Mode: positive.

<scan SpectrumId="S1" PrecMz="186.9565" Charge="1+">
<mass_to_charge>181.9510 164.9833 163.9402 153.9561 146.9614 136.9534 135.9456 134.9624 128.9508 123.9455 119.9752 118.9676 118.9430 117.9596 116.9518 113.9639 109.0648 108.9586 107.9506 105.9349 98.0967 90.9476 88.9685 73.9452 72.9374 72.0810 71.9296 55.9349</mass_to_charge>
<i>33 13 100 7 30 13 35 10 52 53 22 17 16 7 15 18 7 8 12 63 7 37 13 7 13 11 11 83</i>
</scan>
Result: Likely inorganic or metal-containing ion. RT = 7 s

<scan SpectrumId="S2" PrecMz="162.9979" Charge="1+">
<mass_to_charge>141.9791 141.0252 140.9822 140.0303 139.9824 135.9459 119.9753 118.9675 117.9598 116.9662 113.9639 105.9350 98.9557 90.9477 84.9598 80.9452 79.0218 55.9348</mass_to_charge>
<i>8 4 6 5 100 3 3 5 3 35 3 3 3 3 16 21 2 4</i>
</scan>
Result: Likely inorganic or metal-containing ion. RT = 7 s

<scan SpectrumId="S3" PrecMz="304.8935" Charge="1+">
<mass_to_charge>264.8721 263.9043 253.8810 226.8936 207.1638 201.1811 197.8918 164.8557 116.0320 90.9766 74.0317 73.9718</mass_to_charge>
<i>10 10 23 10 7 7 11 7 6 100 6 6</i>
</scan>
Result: Likely inorganic or metal-containing ion. RT = 8 s

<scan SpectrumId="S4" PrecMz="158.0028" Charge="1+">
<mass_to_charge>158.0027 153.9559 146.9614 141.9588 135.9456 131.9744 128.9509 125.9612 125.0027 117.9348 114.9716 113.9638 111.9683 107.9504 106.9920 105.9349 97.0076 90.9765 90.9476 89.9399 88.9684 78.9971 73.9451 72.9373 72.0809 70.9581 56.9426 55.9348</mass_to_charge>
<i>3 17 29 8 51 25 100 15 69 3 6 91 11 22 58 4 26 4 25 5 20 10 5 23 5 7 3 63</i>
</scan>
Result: Likely inorganic or metal-containing ion. RT = 9 s

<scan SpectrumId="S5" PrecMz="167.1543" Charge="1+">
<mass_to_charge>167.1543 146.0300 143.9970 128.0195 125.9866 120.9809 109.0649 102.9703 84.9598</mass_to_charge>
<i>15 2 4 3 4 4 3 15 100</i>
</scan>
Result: Ion formula C10H19N2+; adduct and structure open. Another ion of the same compound would help confirm this. Some main peaks are unassigned, so the spectrum may be mixed. RT = 10 s

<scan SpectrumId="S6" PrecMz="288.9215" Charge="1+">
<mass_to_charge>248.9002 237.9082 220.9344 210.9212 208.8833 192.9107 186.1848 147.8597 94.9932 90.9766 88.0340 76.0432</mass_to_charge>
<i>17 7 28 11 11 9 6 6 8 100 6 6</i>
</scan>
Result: Likely inorganic or metal-containing ion. RT = 10 s

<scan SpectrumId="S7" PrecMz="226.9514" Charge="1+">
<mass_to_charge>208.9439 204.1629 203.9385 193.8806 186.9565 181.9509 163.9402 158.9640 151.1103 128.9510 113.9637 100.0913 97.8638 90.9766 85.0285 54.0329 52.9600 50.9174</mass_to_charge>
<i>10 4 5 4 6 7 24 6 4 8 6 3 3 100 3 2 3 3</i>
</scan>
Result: Likely inorganic or metal-containing ion. RT = 11 s

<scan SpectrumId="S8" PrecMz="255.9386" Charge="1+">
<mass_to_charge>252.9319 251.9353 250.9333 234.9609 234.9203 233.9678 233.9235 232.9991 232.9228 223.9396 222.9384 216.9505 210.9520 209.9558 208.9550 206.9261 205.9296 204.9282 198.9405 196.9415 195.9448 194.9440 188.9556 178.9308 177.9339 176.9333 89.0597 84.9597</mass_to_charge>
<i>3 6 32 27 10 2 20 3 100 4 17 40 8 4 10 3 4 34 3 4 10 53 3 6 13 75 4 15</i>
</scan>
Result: Likely inorganic or metal-containing ion. RT = 12 s

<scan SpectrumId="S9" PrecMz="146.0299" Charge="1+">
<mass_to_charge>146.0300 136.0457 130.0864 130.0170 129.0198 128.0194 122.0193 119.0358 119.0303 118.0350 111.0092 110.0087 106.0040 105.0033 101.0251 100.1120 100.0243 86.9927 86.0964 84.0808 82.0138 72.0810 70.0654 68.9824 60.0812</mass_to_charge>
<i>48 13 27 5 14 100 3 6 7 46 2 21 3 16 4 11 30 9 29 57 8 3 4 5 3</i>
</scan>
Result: Likely magnesium adduct ion: MgC3H8NO4+. RT = 12 s

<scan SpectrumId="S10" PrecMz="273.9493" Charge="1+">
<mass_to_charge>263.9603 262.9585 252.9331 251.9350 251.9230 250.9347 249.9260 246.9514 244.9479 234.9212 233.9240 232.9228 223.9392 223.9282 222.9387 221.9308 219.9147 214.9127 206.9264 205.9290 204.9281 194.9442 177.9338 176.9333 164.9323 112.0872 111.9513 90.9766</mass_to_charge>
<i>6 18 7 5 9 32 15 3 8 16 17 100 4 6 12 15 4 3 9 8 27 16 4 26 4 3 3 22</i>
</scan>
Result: Likely inorganic or metal-containing ion. RT = 12 s

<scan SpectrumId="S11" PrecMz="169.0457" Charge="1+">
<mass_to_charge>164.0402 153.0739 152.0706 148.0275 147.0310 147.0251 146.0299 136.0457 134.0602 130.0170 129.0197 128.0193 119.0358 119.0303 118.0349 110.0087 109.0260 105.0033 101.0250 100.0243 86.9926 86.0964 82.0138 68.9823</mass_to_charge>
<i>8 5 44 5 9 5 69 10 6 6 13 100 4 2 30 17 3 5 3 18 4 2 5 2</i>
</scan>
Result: Likely magnesium adduct ion: MgC5H9N2O3+. This scan alone may not settle the call. RT = 13 s

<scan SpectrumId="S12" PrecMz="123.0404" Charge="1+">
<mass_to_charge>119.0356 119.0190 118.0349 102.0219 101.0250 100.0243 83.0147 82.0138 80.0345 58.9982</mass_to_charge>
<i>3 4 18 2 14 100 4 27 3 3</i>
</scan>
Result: Likely magnesium adduct ion: MgC4H7N2O+. RT = 14 s

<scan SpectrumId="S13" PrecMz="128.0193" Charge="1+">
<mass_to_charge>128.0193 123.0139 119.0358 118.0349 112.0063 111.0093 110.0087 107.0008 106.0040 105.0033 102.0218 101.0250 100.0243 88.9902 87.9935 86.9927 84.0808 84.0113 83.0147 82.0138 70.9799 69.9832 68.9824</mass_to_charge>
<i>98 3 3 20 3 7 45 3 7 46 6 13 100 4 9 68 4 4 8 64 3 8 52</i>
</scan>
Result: Likely magnesium adduct ion: MgC3H6NO3+. RT = 14 s

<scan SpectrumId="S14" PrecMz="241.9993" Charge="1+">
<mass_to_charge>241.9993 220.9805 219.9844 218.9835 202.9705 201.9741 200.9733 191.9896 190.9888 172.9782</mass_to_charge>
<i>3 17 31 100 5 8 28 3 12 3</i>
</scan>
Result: Likely inorganic or metal-containing ion. RT = 14 s

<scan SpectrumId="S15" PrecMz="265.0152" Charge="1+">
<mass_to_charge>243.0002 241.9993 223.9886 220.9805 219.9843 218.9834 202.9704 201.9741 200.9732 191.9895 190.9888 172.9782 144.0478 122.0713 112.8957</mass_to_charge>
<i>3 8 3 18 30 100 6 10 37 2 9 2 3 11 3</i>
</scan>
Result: Likely inorganic or metal-containing ion. RT = 14 s

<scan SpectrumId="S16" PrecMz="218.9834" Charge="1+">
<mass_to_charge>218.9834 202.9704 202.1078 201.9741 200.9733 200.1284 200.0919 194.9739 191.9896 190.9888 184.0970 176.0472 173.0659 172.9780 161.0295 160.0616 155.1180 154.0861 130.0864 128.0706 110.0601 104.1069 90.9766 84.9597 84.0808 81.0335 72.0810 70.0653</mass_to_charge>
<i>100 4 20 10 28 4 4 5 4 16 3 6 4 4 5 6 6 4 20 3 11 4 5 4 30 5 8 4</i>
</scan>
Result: Best ion formula, uncertain: C7H4N2NaO3S+. This spectrum alone may not be enough to confirm it. RT = 14 s

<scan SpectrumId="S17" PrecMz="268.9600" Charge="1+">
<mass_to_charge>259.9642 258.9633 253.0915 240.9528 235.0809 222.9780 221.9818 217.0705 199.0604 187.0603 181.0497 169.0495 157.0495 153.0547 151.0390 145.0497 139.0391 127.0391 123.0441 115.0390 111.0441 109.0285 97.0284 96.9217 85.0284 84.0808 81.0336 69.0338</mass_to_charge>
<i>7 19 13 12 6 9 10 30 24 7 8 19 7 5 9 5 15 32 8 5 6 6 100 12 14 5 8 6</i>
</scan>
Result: Likely inorganic or metal-containing ion. This scan alone may not settle the call. RT = 15 s

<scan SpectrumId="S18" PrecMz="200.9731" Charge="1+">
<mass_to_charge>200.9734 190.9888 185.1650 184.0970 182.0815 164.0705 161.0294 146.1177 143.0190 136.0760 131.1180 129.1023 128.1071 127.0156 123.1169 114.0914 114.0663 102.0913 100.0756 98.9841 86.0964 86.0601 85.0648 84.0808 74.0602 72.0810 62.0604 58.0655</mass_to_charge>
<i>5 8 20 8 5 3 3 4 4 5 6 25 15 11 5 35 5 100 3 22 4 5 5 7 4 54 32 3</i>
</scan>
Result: Likely iron adduct ion: FeC5H7NO4+. This scan alone may not settle the call. RT = 15 s

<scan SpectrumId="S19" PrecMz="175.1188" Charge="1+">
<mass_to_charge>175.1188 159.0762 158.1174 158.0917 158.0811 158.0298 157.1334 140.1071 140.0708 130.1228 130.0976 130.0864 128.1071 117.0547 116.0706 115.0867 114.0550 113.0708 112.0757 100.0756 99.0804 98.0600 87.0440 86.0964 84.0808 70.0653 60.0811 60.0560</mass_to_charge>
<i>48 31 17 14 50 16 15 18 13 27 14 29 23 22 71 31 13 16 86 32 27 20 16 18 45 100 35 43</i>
<ion>"C6H15N4O2+ (precursor)" "" "" "C6H12N3O2+ (loss of NH3)" "" "" "" "" "" "" "C5H12N3O+ (loss of CH3NO)" "" "" "" "C5H10NO2+ (loss of CH5N3)" "C5H11N2O+ (loss of CH4N2O)" "C5H8NO2+ (loss of CH7N3)" "C5H9N2O+ (loss of CH6N2O)" "" "C5H10NO+ (loss of CH5N3O)" "" "C5H8NO+ (loss of CH7N3O)" "C4H7O2+ (loss of C2H8N4)" "C5H12N+ (loss of CH3N3O2)" "C5H10N+ (loss of CH5N3O2)" "C4H8N+" "C3H10N+" ""</ion>
</scan>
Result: Tentatively Arginine, NC(N)=NCCCC(N)C(=O)O (C6H14N4O2, [M+H]+). RT = 15 s.
Ranked candidates for C6H14N4O2 [M+H]+: Arginine, NC(N)=NCCCC(N)C(=O)O (0.51); none of these (0.49)

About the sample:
Organism or sample type: Homo sapiens
Mass spectrometer: Q Exactive
Study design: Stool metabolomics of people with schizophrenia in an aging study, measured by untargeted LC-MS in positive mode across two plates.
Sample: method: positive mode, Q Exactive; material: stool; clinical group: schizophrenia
Dataset: Schizophrenia and aging study
Tags: Metabolomics, Stool, LC/MS
Repository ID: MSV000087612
